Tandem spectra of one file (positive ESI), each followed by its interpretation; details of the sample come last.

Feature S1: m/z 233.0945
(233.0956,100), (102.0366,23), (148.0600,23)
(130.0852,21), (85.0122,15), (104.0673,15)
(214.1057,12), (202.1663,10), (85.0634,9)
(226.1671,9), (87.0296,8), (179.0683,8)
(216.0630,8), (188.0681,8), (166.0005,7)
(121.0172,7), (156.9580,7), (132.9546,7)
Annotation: Best ion formula, uncertain: C9H17N2O3S+. Elutes at 210 s.

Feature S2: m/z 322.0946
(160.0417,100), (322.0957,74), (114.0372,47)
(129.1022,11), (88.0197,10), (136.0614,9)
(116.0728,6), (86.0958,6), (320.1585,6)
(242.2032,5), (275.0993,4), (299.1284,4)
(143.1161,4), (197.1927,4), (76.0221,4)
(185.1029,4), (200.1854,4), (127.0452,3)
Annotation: Neutral losses: C6H10O5 to 160.0417. By mass alone: 129.1022 C6H13N2O+, 86.0958 C5H12N+. Formula candidates: C12H20NO7S+ (score 0.13, explains 54%). Elutes at 220 s.

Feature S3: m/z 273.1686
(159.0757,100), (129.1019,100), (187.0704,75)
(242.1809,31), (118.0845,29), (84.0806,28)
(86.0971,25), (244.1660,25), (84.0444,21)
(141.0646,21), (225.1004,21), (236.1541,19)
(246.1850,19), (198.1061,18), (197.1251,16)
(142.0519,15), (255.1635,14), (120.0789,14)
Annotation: By mass alone: 129.1019 C6H13N2O+, 84.0806 C5H10N+, 84.0444 C4H6NO+. Elutes at 220 s.

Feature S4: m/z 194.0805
(91.0528,100) [C7H7+], (76.0391,86) [C2H6NO2+], (194.0783,48) [precursor]
(153.9756,13), (172.0788,12), (177.1256,9)
(135.0372,9), (91.0327,8), (120.0745,8)
(167.1036,8), (135.0545,7), (139.0057,7)
(152.9620,6), (132.9681,6), (179.9678,6)
(89.0590,5) [C4H9O2+], (151.1131,5), (134.9968,5)
Annotation: [M+H]+ of C10H11NO3; a weak lead is Phenylacetylglycine, O=C(O)CNC(=O)Cc1ccccc1 or something close to it. This scan alone may not settle the call. Estimated probability 0.56. Elutes at 220 s.
Structure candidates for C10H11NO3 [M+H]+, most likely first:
- 0.38 Phenylacetylglycine, O=C(O)CNC(=O)Cc1ccccc1
- 0.62 something else

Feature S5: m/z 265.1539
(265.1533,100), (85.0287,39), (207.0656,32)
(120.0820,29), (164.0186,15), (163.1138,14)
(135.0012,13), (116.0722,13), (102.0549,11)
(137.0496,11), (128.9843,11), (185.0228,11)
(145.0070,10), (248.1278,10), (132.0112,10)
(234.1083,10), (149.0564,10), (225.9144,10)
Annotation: Best ion formula, uncertain: C14H21N2O3+. Elutes at 220 s.

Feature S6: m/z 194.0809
(91.0540,100) [C7H7+ benzyl/tropylium], (194.0795,84) [precursor], (76.0387,69) [C2H6NO2+]
(110.9749,19), (119.0454,18), (135.0441,15) [C8H7O2+]
(130.0745,8), (133.0145,8), (135.1147,7)
(170.9699,7), (166.0857,7) [C9H12NO2+], (132.9662,7)
(77.0425,6), (105.0685,6) [C8H9+], (138.0001,6)
(153.9776,5)
Annotation: [M+H]+ of C10H11NO3, probably Phenylacetylglycine, O=C(O)CNC(=O)Cc1ccccc1. Likely class: Carboxylic acids and derivatives. Estimated probability 0.88. Elutes at 221 s.
Structure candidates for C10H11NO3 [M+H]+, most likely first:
- 0.88 Phenylacetylglycine, O=C(O)CNC(=O)Cc1ccccc1
- 0.12 something else

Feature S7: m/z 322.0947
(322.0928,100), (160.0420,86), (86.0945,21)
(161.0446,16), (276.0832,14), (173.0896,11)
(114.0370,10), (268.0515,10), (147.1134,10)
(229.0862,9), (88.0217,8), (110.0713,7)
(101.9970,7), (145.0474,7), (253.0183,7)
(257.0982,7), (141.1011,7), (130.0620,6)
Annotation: Neutral losses: C6H10O5 to 160.0420. Elutes at 221 s.

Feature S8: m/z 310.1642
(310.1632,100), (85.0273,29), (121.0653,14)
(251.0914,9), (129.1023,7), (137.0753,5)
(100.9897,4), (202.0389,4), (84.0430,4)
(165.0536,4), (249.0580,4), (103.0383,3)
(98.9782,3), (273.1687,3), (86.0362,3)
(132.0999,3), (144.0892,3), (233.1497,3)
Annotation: Best ion formula, uncertain: C16H24NO5+. Elutes at 221 s.

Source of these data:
Source: Mus musculus
Acquired on: maXis
Title: CalTech murine model autism study
Repository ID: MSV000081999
